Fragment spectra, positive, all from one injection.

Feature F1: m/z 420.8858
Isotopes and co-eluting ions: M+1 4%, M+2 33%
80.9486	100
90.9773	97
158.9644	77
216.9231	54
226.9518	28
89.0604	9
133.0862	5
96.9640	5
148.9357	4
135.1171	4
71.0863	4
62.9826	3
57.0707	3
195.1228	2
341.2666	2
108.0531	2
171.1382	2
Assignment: Likely inorganic or metal-containing ion. Estimated probability 0.80. Eluted at 1175 s. Collision energy 27.5.

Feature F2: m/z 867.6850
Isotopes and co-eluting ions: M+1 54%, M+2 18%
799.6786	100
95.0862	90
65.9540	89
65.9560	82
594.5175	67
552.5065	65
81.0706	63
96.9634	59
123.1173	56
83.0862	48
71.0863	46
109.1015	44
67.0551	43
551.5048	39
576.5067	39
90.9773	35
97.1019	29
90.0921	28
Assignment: Ion formula probably C53H96KO6+. This ion alone may not settle the call. Estimated probability 0.89. Eluted at 1183 s. Collision energy 27.5.
Annotated peaks: 67.0551 = C5H7+; 71.0863 = C5H11+; 81.0706 = C6H9+; 83.0862 = C6H11+; 95.0862 = C7H11+; 97.1019 = C7H13+; 109.1015 = C8H13+; 123.1173 = C9H15+; 551.5048 = C35H67O4+; 576.5067 = C39H69K+•; 594.5175 = C39H71KO+•

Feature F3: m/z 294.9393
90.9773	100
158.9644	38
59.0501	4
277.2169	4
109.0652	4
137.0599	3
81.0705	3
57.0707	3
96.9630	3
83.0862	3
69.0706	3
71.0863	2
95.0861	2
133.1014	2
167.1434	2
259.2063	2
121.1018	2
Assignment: Likely salt cluster ion: C4O4F6Na3+. Estimated probability 0.97. The spectrum may be mixed. Eluted at 1184 s. Collision energy 27.5.

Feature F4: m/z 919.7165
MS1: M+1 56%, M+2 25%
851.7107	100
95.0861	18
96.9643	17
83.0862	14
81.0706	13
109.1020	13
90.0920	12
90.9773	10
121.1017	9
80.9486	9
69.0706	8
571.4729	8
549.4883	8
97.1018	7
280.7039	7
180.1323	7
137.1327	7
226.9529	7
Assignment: The ion is C57H100KO6+. This ion alone may not settle the call. Eluted at 1184 s. Collision energy 27.5.

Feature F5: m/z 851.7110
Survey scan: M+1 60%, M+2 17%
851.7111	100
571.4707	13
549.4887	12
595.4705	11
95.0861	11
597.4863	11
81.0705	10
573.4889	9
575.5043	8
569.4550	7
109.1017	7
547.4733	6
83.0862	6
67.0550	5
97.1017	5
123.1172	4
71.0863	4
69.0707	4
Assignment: Likely formula C53H96O6 ([M+Na]+, ion C53H96NaO6+). Estimated probability 0.88. Eluted at 1185 s. Collision energy 27.5.
Annotated peaks: 67.0550 = C5H7+; 69.0707 = C5H9+; 71.0863 = C5H11+; 81.0705 = C6H9+; 83.0862 = C6H11+; 95.0861 = C7H11+; 97.1017 = C7H13+; 109.1017 = C8H13+; 123.1172 = C9H15+; 569.4550 = C35H62NaO4+; 571.4707 = C35H64NaO4+; 595.4705 = C37H64NaO4+; 597.4863 = C37H66NaO4+; 851.7111 = C53H96NaO6+ precursor

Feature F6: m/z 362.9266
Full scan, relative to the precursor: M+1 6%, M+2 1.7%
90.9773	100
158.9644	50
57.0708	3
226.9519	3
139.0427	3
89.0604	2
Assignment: Likely salt cluster ion: C5H5O10Na6+. Estimated probability 0.94. Eluted at 1185 s. Collision energy 27.5.

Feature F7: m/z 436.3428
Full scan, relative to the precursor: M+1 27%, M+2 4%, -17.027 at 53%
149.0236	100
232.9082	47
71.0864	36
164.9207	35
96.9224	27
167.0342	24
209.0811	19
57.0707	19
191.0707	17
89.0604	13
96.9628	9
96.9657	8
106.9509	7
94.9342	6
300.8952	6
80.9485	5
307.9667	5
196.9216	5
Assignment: Tentatively Diisononyl phthalate, CC(C)CCCCCCOC(=O)c1ccccc1C(=O)OCCCCCCC(C)C or a related isomer (C26H42O4, [M+NH4]+). This scan alone may not settle the call. Estimated probability 0.53. Eluted at 1186 s. Collision energy 27.5.
Structure candidates for C26H42O4 [M+NH4]+, most likely first: Diisononyl phthalate, CC(C)CCCCCCOC(=O)c1ccccc1C(=O)OCCCCCCC(C)C 0.27; Dinonyl phthalate, CCCCCCCCCOC(=O)c1ccccc1C(=O)OCCCCCCCCC 0.05; Octyl decyl phthalate, CCCCCCCCCCOC(=O)c1ccccc1C(=O)OCCCCCCCC 0.04; 1-O-decyl 2-O-octan-2-yl benzene-1,2-dicarboxylate, CCCCCCCCCCOC(=O)c1ccccc1C(=O)OC(C)CCCCCC 0.03; other 0.61
Annotated peaks: 57.0707 = C4H9+; 71.0864 = C5H11+; 149.0236 = C8H5O3+; 167.0342 = C8H7O4+; 191.0707 = C11H11O3+; 209.0811 = C11H13O4+

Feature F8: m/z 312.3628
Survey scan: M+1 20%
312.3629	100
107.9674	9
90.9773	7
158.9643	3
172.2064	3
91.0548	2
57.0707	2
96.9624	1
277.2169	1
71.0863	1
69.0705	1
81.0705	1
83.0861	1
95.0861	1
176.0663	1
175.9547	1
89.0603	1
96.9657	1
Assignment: Ion formula probably C21H46N+. This scan alone may not settle the call. Eluted at 1187 s. Collision energy 27.5.

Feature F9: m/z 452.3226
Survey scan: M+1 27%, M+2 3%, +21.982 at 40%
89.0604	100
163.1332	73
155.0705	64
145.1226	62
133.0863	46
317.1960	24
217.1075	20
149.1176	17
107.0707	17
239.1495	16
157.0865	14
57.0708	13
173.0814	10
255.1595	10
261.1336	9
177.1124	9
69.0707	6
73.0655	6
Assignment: Likely Bis[2-(2-butoxyethoxy)ethyl] hexandioate, CCCCOCCOCCOC(=O)CCCCC(=O)OCCOCCOCCCC (C22H42O8, [M+NH4]+). Estimated probability 0.72. Eluted at 1187 s. Collision energy 27.5.
Structure candidates for C22H42O8 [M+NH4]+, most likely first: Bis[2-(2-butoxyethoxy)ethyl] hexandioate, CCCCOCCOCCOC(=O)CCCCC(=O)OCCOCCOCCCC 0.72; other 0.28
Annotated peaks: 57.0708 = C4H9+; 69.0707 = C5H9+; 73.0655 = C4H9O+; 89.0604 = C4H9O2+; 107.0707 = C4H11O3+; 133.0863 = C6H13O3+; 145.1226 = C8H17O2+; 149.1176 = C7H17O3+; 155.0705 = C8H11O3+; 157.0865 = C8H13O3+; 163.1332 = C8H19O3+; 173.0814 = C8H13O4+; 177.1124 = C8H17O4+; 217.1075 = C10H17O5+; 239.1495 = C10H23O6+

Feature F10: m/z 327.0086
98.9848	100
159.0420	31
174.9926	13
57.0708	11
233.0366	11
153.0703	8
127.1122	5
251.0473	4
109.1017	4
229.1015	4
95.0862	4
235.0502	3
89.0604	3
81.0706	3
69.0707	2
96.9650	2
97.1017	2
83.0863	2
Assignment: Ion formula probably C9H19Cl3O4P+. The spectrum may be mixed. Eluted at 1188 s. Collision energy 27.5.

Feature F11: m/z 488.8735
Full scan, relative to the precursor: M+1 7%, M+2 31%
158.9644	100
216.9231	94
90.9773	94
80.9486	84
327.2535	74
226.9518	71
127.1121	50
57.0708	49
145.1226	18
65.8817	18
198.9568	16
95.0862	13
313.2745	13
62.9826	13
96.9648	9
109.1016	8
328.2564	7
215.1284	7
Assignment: Likely inorganic or metal-containing ion. Estimated probability 0.80. Eluted at 1188 s. Collision energy 27.5.

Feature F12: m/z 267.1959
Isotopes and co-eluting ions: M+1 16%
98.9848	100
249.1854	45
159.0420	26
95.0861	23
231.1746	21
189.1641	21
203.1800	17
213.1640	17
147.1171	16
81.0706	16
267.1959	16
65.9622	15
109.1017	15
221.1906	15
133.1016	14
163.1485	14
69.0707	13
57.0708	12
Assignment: The ion is C16H27O3+. Estimated probability 0.96. Eluted at 1189 s. Collision energy 27.5.
Annotated peaks: 57.0708 = C4H9+; 69.0707 = C5H9+; 81.0706 = C6H9+; 95.0861 = C7H11+; 109.1017 = C8H13+; 133.1016 = C10H13+; 147.1171 = C11H15+; 163.1485 = C12H19+; 189.1641 = C14H21+; 203.1800 = C15H23+; 213.1640 = C16H21+; 221.1906 = C15H25O+; 231.1746 = C16H23O+; 249.1854 = C16H25O2+; 267.1959 = C16H27O3+ precursor

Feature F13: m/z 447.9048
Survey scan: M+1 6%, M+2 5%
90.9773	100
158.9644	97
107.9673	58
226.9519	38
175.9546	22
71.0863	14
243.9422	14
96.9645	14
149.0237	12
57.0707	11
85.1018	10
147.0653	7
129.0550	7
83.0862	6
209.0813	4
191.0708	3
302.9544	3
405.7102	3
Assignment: Likely inorganic or metal-containing ion. Estimated probability 0.80. Eluted at 1189 s. Collision energy 27.5.

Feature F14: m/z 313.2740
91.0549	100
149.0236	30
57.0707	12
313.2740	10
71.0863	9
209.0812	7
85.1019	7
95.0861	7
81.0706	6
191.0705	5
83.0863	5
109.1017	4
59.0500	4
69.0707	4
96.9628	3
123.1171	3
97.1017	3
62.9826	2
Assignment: Tentatively the lipid MG 16:0 (C19H38O4, [M+H-H2O]+). Estimated probability 0.56. The spectrum may be mixed. Eluted at 1190 s. Collision energy 27.5.
Annotated peaks: 57.0707 = C4H9+; 59.0500 = C3H7O+; 71.0863 = C5H11+; 81.0706 = C6H9+; 83.0863 = C6H11+; 85.1019 = C6H13+; 91.0549 = C7H7+; 95.0861 = C7H11+; 109.1017 = C8H13+; 313.2740 = C19H37O3+ precursor

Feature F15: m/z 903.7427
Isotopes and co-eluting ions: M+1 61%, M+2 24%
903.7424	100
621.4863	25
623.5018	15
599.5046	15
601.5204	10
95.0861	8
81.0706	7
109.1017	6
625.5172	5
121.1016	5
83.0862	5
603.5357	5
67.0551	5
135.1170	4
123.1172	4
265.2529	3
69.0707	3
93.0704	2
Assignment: Likely formula C57H100O6 ([M+Na]+, ion C57H100NaO6+). Estimated probability 0.90. Eluted at 1191 s. Collision energy 27.5.
Annotated peaks: 67.0551 = C5H7+; 69.0707 = C5H9+; 81.0706 = C6H9+; 83.0862 = C6H11+; 93.0704 = C7H9+; 95.0861 = C7H11+; 109.1017 = C8H13+; 121.1016 = C9H13+; 123.1172 = C9H15+; 135.1170 = C10H15+; 265.2529 = C18H33O+; 621.4863 = C39H66NaO4+; 623.5018 = C39H68NaO4+; 625.5172 = C39H70NaO4+; 903.7424 = C57H100NaO6+ precursor

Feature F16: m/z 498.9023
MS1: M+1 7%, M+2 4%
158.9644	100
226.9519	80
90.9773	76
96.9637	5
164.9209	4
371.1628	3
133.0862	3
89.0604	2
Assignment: Likely salt cluster ion: C7H3O10F6Na6+. Estimated probability 0.96. Eluted at 1191 s. Collision energy 27.5.

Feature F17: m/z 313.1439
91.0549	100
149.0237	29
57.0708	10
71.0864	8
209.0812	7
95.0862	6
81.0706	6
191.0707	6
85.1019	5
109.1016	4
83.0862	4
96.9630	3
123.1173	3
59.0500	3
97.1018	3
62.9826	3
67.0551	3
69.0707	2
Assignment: [M+H]+ of C19H20O4; probably Benzyl butyl phthalate, CCCCOC(=O)c1ccccc1C(=O)OCc1ccccc1 or a near isomer. Class: Benzene and substituted derivatives. Estimated probability 0.89. The spectrum may be mixed. Eluted at 1192 s. Collision energy 27.5.
Structure candidates for C19H20O4 [M+H]+, most likely first: Benzyl butyl phthalate, CCCCOC(=O)c1ccccc1C(=O)OCc1ccccc1 0.89; other 0.11
Annotated peaks: 57.0708 = C4H9+; 71.0864 = C5H11+; 81.0706 = C6H9+; 83.0862 = C6H11+; 85.1019 = C6H13+; 91.0549 = C7H7+; 95.0862 = C7H11+; 109.1016 = C8H13+; 149.0237 = C8H5O3+; 191.0707 = C11H11O3+; 209.0812 = C11H13O4+

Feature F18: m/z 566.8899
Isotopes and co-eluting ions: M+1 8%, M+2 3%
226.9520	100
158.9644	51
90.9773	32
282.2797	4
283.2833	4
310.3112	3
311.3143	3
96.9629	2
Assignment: Likely salt cluster ion: C8O8F12Na5+. Estimated probability 0.82. Eluted at 1192 s. Collision energy 27.5.

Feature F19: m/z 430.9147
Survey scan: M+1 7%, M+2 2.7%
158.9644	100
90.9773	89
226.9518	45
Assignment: Likely salt cluster ion: C6H6O12Na7+. Estimated probability 0.84. Eluted at 1193 s. Collision energy 27.5.

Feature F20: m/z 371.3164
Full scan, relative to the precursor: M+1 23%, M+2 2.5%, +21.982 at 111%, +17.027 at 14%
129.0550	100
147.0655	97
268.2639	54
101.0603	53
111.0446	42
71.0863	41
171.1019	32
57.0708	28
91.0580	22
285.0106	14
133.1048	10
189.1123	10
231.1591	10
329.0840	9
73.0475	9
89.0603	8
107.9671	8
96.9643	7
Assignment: [M+H]+ of C22H42O4; best candidate, uncertain: Di(2-ethylhexyl) adipate, CCCCC(CC)COC(=O)CCCCC(=O)OCC(CC)CCCC. Estimated probability 0.68. Eluted at 1194 s. Collision energy 27.5.
Structure candidates for C22H42O4 [M+H]+, most likely first: Di(2-ethylhexyl) adipate, CCCCC(CC)COC(=O)CCCCC(=O)OCC(CC)CCCC 0.68; Dioctyl adipate, CCCCCCCCOC(=O)CCCCC(=O)OCCCCCCCC 0.08; other 0.24
Annotated peaks: 57.0708 = C4H9+; 71.0863 = C5H11+; 101.0603 = C5H9O2+; 111.0446 = C6H7O2+; 129.0550 = C6H9O3+; 147.0655 = C6H11O4+; 171.1019 = C9H15O3+; 189.1123 = C9H17O4+; 231.1591 = C12H23O4+

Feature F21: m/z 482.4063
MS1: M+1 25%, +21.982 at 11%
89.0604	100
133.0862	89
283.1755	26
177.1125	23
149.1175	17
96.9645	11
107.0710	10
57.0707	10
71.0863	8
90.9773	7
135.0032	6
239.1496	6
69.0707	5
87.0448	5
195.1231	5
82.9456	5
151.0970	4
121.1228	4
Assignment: Likely formula C25H52O7 ([M+NH4]+, ion C25H56NO7+). Estimated probability 0.88. Eluted at 1198 s. Collision energy 27.5.
Structure candidates for C25H52O7 [M+NH4]+, most likely first: CCCCCCCCCCCCCOCCOCCOCCOCCOCCOCCO 0.24; CCCCCCCCCCCC(C)OCCOCCOCCOCCOCCOCCO (in silico) 0.08; other 0.68
Annotated peaks: 57.0707 = C4H9+; 69.0707 = C5H9+; 71.0863 = C5H11+; 87.0448 = C4H7O2+; 107.0710 = C4H11O3+; 149.1175 = C7H17O3+; 151.0970 = C6H15O4+; 195.1231 = C8H19O5+; 239.1496 = C10H23O6+; 283.1755 = C12H27O7+

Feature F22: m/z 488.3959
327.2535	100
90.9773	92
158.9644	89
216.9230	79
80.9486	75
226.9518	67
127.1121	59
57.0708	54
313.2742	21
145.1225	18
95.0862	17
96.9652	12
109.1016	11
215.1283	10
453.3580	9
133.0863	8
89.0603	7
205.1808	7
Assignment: Ion formula probably C27H54NO6+. The spectrum may be mixed. Eluted at 1200 s. Collision energy 27.5.

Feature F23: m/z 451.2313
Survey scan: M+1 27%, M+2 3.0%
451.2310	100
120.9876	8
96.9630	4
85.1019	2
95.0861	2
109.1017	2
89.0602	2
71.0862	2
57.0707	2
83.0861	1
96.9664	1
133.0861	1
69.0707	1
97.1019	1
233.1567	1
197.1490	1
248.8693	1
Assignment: Likely formula C22H36O8 ([M+Na]+, ion C22H36NaO8+). This ion alone may not settle the call. Estimated probability 0.86. Eluted at 1203 s. Collision energy 27.5.
Annotated peaks: 57.0707 = C4H9+; 69.0707 = C5H9+; 71.0862 = C5H11+; 83.0861 = C6H11+; 85.1019 = C6H13+; 89.0602 = C4H9O2+; 95.0861 = C7H11+; 97.1019 = C7H13+; 109.1017 = C8H13+; 133.0861 = C6H13O3+; 451.2310 = C22H36NaO8+ precursor

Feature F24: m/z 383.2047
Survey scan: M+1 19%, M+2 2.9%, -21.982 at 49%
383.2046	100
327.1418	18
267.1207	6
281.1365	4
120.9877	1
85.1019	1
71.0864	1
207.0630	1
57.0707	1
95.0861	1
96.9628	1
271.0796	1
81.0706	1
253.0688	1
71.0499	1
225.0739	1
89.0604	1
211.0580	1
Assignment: Likely Tributyl citrate, CCCCOC(=O)CC(O)(CC(=O)OCCCC)C(=O)OCCCC (C18H32O7, [M+Na]+). Estimated probability 0.89. Eluted at 1204 s. Collision energy 27.5.
Structure candidates for C18H32O7 [M+Na]+, most likely first: Tributyl citrate, CCCCOC(=O)CC(O)(CC(=O)OCCCC)C(=O)OCCCC 0.89; tris(2-methylpropyl) 2-hydroxypropane-1,2,3-tricarboxylate, CC(C)COC(=O)CC(O)(CC(=O)OCC(C)C)C(=O)OCC(C)C 0.06; other 0.05
Annotated peaks: 57.0707 = C4H9+; 71.0864 = C5H11+; 81.0706 = C6H9+; 85.1019 = C6H13+; 95.0861 = C7H11+; 207.0630 = C9H12NaO4+; 267.1207 = C12H20NaO5+; 271.0796 = C10H16NaO7+; 281.1365 = C13H22NaO5+; 327.1418 = C14H24NaO7+; 383.2046 = C18H32NaO7+ precursor

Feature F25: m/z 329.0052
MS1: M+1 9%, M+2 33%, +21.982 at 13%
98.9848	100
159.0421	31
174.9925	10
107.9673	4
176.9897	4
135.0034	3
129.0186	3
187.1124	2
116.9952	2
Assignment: Ion formula probably C9H19Cl3O4P+. The selected precursor is its M+2 isotope peak. Eluted at 1205 s. Collision energy 27.5.

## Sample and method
Organism: Homo sapiens
Instrument: Thermo Q Exactive Orbitrap
Preparation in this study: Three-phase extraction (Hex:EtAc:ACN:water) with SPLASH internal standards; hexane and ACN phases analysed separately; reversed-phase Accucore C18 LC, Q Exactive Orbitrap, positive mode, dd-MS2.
Sample metadata: clinical group: healthy; material: adipose tissue; extract: acetonitrile phase (polar lipids); chromatography: Reversed phase; Thermo Accucore C18 (150 x 2.1mm,2.6um); sample source: Gluteal WAT
Project: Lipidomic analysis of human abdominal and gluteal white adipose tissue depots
